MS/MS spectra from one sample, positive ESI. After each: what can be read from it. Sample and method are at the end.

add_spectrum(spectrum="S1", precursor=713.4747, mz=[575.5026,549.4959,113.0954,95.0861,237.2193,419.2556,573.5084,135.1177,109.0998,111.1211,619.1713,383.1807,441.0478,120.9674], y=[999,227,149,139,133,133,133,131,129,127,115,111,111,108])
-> By mass alone: 135.1177 C10H15+, 95.0861 C7H11+. It comes off at 448 s.

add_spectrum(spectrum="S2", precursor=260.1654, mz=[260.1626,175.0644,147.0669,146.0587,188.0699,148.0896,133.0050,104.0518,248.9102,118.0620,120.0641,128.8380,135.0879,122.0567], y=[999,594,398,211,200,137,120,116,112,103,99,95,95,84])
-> Tentatively 2-heptyl-3-hydroxy-4(1H)-Quinolone, CCCCCCCc1nc2ccccc2c(O)c1O (C16H21NO2, [M+H]+). It comes off at 526 s.

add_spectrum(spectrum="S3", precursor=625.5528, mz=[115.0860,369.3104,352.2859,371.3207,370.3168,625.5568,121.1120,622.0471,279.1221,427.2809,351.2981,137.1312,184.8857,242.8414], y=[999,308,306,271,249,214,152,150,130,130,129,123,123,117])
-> Ion formula probably C37H73N2O5+. Class: Carboxylic acids and derivatives. It comes off at 550 s.
Possible structures for C37H72N2O5 [M+H]+ (probability): CCCCCCCCCCCCCCCC(=O)OC(CCCCCCCC)CCCCCCC(=O)NC(CCCN)C(=O)O: 0.18; CCCCCCCCCCCCCCCC(=O)OC(CCCCCCCCCCCCC)CC(=O)NC(CCCN)C(=O)O: 0.09; something else: 0.73
Assigned peaks: m/z 115.0860 C5H11N2O+; m/z 137.1312 C10H17+; m/z 351.2981 C21H39N2O2+; m/z 352.2859 C21H38NO3+; m/z 369.3104 C21H41N2O3+; m/z 625.5568 C37H73N2O5+ (precursor)

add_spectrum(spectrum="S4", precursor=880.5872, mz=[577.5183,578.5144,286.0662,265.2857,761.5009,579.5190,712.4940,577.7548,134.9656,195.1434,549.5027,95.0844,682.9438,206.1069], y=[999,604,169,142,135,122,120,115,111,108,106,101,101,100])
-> Ion formula probably C45H87NO13P+. It comes off at 551 s.
Assigned peaks: m/z 95.0844 C7H11+; m/z 577.5183 C37H69O4+; m/z 578.5144 C36H68NO4+; m/z 712.4940 C39H70NO10+

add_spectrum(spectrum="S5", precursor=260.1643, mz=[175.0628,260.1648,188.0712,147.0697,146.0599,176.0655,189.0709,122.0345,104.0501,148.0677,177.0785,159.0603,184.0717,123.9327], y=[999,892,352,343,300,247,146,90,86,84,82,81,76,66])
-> Tentatively 2-heptyl-3-hydroxy-4(1H)-Quinolone, CCCCCCCc1nc2ccccc2c(O)c1O or a related isomer (C16H21NO2, [M+H]+). A better scan would help confirm this. It comes off at 589 s.
Possible structures for C16H21NO2 [M+H]+ (probability): 2-heptyl-3-hydroxy-4(1H)-Quinolone, CCCCCCCc1nc2ccccc2c(O)c1O: 0.35; something else: 0.65
Assigned peaks: m/z 104.0501 C7H6N+; m/z 146.0599 C9H8NO+; m/z 188.0712 C11H10NO2+; m/z 260.1648 C16H22NO2+ (precursor)

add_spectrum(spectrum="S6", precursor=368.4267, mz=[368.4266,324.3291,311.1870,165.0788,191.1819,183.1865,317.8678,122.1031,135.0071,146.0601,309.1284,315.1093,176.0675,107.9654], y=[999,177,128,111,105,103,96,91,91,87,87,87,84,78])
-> Ion formula probably C25H54N+. A better scan would help confirm this. It comes off at 599 s.

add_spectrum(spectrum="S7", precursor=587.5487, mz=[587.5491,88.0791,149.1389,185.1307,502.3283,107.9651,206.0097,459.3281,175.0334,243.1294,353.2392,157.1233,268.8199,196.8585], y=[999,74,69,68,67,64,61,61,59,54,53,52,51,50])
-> Ion formula probably C36H72N2NaO2+. This ion alone may not settle the call. It comes off at 621 s.

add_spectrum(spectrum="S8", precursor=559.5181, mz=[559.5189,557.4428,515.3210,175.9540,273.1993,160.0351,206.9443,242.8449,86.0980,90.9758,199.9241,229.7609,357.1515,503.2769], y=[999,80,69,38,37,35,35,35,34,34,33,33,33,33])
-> Ion formula probably C34H68N2NaO2+. This ion alone may not settle the call. It comes off at 629 s.

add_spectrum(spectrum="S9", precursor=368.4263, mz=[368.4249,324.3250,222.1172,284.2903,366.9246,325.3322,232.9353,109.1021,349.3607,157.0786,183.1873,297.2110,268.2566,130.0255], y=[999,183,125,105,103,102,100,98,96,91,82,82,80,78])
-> Ion formula probably C25H54N+. A better scan would help confirm this. It comes off at 631 s.

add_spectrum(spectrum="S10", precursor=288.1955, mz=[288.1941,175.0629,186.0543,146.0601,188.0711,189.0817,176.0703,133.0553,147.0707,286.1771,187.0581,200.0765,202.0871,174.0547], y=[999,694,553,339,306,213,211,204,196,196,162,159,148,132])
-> Composition C18H26NO2+; not identified further. It comes off at 632 s.

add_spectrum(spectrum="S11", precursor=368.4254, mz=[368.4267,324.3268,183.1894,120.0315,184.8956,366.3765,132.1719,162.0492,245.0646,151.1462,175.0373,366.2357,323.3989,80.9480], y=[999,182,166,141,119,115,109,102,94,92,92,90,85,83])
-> Ion formula probably C25H54N+. A better scan would help confirm this. It comes off at 661 s.

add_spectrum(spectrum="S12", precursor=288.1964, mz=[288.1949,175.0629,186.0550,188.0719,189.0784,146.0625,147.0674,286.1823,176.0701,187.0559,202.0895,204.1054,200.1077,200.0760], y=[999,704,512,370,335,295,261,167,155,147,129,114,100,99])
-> Composition C18H26NO2+; not identified further. It comes off at 664 s.

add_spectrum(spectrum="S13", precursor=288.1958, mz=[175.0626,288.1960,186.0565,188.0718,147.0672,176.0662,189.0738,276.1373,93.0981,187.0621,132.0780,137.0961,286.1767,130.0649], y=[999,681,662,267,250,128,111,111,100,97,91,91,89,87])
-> Composition C18H26NO2+; not identified further. It comes off at 695 s.

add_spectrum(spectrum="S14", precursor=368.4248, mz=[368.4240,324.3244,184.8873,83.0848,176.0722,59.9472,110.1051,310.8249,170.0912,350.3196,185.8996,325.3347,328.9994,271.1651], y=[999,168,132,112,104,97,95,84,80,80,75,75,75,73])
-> Ion formula probably C25H54N+. A better scan would help confirm this. It comes off at 695 s.

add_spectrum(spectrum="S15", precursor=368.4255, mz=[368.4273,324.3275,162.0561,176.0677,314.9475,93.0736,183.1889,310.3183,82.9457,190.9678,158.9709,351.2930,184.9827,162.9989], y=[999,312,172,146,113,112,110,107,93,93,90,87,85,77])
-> Ion formula probably C25H54N+. It comes off at 725 s.

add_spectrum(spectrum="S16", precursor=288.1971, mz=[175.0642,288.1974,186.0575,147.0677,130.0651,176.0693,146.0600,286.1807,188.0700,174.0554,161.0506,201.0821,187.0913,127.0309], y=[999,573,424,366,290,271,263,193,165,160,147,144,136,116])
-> Ion formula probably C18H26NO2+. It comes off at 726 s.

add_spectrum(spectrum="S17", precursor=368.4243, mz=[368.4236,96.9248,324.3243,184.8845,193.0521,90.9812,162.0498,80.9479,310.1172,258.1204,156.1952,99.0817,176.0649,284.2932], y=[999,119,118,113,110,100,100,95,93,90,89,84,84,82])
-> Ion formula probably C25H54N+. It comes off at 756 s.

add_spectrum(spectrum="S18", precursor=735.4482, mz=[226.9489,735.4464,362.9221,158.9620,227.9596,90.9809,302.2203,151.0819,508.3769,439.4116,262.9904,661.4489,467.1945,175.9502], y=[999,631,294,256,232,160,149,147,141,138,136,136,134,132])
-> Losses from the precursor: C2H2O3 to 661.4489. It comes off at 770 s.

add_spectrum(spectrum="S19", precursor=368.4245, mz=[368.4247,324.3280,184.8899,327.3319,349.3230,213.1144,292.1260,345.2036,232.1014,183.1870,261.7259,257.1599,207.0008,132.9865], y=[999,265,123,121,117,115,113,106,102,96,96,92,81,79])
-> Ion formula probably C25H54N+. A better scan would help confirm this. Much of the strong signal is not assigned to this ion. It comes off at 788 s.

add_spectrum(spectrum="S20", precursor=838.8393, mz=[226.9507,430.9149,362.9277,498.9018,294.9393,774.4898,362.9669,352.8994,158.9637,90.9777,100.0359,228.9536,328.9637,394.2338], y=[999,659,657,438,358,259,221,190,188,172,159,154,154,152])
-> Probably not a sample metabolite as such: salt cluster ion, C12H12O24Na13+. A better scan would help confirm this. It comes off at 791 s.

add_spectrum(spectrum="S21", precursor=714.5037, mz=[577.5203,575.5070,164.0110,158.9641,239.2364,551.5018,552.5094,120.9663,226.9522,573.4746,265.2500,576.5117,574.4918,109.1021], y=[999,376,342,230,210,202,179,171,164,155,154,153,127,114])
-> Likely formula C37H74NO8P ([M+Na]+, ion C37H74NNaO8P+). Class: Glycerophospholipids. It comes off at 791 s.
Assigned peaks: m/z 109.1021 C8H13+; m/z 239.2364 C16H31O+; m/z 574.4918 C33H69NO4P+

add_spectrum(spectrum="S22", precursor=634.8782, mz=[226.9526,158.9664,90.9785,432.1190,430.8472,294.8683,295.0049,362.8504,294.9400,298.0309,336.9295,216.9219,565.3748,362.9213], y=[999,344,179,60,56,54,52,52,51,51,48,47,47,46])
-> Reads as inorganic or metal-containing ion. A better scan would help confirm this. It comes off at 794 s.

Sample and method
Mass spectrometer: maXis
Run details: run type: blank
Title: CF Strains Todd Hewitt Agar
